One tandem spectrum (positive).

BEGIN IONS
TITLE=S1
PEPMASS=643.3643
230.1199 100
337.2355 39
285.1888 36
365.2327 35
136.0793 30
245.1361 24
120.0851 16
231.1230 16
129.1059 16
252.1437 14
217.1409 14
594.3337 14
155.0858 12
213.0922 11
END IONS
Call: By mass alone: 155.0858 C12H11+. No confident formula. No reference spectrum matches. RT = 5.0 min

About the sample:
Source given for the study: food metagenome
Mass spectrometer: maXis
Study design: A broad survey of food and beverage samples (plant, animal, fungal, complex foods and drinks) profiled by untargeted LC-MS/MS after a standard ethanol extraction. The design is a reference catalogue of many food types rather than a controlled intervention.
Extract: ethanol-water (19:1)
Setting: solid material, frozen
Method: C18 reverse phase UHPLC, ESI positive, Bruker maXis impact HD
Material: Cheese_cow_semi_hard_or_soft
Dataset: GFOP - Food - Beverage - Data set 1
